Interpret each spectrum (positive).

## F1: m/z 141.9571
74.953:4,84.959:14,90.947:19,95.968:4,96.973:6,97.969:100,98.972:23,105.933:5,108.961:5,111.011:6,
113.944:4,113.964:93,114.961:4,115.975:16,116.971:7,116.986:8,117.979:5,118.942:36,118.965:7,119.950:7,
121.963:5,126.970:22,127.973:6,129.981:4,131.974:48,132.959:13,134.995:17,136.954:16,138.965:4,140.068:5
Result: Reads as inorganic or metal-containing ion. It comes off at 15.0 min.

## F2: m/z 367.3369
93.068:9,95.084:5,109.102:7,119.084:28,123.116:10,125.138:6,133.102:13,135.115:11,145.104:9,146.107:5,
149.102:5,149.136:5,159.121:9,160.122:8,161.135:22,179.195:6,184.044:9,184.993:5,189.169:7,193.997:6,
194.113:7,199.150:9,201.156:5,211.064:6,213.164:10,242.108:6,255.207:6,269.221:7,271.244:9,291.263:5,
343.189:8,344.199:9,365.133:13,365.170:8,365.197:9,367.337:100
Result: The ion is C27H43+. This scan alone may not settle the call. It comes off at 7.0 min.

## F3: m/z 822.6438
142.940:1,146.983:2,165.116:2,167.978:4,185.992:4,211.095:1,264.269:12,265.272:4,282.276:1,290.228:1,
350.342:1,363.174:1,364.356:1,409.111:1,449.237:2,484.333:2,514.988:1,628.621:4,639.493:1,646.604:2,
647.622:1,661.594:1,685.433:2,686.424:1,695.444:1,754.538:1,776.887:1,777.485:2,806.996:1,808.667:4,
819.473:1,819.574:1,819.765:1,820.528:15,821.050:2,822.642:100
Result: The ion is C46H89NNaO9+. Another ion of the same compound would help confirm this. It comes off at 13.4 min.

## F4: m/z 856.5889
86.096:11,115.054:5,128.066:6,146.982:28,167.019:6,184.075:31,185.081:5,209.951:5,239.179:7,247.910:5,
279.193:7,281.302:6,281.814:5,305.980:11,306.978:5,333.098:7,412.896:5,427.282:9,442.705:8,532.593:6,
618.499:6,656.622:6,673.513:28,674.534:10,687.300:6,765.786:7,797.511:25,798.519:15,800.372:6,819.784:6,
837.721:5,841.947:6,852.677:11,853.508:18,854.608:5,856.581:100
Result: Small ions: 115.054 C9H7+, 86.096 C5H12N+. It comes off at 9.9 min.

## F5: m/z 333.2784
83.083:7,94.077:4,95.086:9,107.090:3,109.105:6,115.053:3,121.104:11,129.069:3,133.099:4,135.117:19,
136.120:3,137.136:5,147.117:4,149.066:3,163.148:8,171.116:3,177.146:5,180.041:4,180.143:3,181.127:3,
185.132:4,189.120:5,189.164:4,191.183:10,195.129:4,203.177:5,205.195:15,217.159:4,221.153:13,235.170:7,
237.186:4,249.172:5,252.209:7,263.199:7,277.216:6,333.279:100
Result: The ion is C22H37O2+. It comes off at 8.0 min.

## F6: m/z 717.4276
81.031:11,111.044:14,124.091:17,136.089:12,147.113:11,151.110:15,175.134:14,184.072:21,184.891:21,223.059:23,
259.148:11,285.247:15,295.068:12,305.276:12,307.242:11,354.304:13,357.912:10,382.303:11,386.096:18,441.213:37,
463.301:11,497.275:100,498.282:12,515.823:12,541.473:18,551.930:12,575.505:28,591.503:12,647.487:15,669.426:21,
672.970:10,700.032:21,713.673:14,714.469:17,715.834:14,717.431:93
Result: Mass differences fit CH4S to 669.426. Small ions: 147.113 C6H15N2O2+, 111.044 C6H7O2+. It comes off at 12.0 min.

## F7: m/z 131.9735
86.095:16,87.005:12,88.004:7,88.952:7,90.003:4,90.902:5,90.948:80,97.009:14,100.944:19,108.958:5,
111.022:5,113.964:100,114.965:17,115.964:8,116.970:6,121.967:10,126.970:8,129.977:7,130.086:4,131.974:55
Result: Reads as inorganic or metal-containing ion. It comes off at 15.0 min.

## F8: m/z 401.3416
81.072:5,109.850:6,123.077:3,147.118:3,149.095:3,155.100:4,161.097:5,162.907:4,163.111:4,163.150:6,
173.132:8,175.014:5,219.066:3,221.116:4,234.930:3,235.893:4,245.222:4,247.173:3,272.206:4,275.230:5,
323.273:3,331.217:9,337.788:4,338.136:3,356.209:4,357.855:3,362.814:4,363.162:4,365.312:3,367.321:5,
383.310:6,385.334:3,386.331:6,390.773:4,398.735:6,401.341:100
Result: Ion formula probably C27H45O2+. It comes off at 8.7 min.

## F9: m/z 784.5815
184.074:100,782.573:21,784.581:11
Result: Ion formula probably C42H84NNaO8P+. Another ion of the same compound would help confirm this. It comes off at 8.8 min.

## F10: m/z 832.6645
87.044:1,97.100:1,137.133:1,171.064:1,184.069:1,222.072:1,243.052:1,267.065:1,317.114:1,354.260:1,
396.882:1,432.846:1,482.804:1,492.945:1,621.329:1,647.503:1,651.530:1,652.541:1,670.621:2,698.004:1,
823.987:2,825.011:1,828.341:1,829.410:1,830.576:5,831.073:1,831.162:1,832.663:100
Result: Small ions: 137.133 C10H17+, 87.044 C4H7O2+. It comes off at 13.8 min.

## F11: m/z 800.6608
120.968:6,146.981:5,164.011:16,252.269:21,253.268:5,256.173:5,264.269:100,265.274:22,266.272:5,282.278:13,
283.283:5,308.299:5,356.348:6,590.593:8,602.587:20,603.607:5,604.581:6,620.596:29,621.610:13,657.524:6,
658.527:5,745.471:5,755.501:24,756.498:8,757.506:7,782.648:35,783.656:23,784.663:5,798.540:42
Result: Ion C46H90NO9+, likely [M+H]+ of C46H89NO9; structure open. It comes off at 13.5 min.
Peaks: 658.527 C37H72NO8+ | 620.596 C40H78NO3+ | 604.581 C43H74N+ | 603.607 C41H79O2+ | 602.587 C40H76NO2+ | 264.269 C18H34N+ | 252.269 C17H34N+

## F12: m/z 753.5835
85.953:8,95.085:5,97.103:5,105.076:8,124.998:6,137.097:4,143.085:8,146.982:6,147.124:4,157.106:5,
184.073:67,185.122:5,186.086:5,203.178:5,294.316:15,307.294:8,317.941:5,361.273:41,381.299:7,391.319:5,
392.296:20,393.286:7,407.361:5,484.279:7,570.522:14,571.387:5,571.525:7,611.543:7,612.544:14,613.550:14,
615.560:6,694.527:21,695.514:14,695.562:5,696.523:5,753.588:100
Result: Small ions: 147.124 C5H15N4O+, 95.085 C7H11+. It comes off at 9.2 min.

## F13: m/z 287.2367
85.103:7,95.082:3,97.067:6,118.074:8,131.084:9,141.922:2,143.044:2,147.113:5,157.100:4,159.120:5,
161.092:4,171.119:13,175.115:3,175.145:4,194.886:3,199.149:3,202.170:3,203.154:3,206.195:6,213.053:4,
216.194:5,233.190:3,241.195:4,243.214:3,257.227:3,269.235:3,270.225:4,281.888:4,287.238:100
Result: Ion formula probably C20H31O+. It comes off at 7.0 min.

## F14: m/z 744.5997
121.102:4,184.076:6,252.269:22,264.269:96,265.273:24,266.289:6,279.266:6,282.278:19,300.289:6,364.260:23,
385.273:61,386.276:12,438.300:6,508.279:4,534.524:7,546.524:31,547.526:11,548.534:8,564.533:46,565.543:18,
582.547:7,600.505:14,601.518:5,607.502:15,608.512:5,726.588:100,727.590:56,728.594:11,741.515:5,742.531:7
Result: Ion C42H82NO9+, likely [M+H]+ of C42H81NO9; structure open. It comes off at 11.5 min.
Peaks: 726.588 C42H80NO8+ (H2O lost) | 608.512 C33H70NO8+ | 601.518 C39H69O4+ | 582.547 C36H72NO4+ | 546.524 C36H68NO2+ | 534.524 C35H68NO2+ | 385.273 C25H37O3+ | 264.269 C18H34N+ | 252.269 C17H34N+ | 184.076 C12H10NO+ | 121.102 C9H13+

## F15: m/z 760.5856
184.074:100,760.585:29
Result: Ion C42H83NO8P+, likely [M+H]+ of C42H82NO8P; structure open. This scan alone may not settle the call. It comes off at 12.4 min.
Peaks: 760.585 precursor | 184.074 C5H15NO4P+

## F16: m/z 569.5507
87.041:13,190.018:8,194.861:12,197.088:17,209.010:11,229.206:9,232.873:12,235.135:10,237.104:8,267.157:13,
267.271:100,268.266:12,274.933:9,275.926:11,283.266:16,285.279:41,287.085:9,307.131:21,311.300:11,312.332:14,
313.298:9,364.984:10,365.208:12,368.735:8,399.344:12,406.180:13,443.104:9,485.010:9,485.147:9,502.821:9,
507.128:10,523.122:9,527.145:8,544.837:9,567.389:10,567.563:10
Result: Ion formula probably C36H73O4+. It comes off at 9.0 min.

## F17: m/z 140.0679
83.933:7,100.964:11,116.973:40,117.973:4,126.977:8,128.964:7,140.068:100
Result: Ion formula probably C5H11NNaO2+. Another ion of the same compound would help confirm this. It comes off at 8.0 min.

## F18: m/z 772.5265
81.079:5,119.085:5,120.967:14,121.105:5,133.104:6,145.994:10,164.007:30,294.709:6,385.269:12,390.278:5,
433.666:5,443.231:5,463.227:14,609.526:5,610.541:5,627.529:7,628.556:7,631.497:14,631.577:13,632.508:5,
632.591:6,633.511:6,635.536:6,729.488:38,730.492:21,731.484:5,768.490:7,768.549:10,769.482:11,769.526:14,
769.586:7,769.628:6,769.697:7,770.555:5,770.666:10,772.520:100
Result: Small ions: 119.085 C9H11+. It comes off at 11.9 min.

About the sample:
Sample origin: Mus musculus
MS platform: maXis
Study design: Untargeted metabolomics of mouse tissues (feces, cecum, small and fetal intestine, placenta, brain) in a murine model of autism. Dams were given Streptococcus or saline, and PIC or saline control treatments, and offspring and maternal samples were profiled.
Title: CalTech murine model autism study
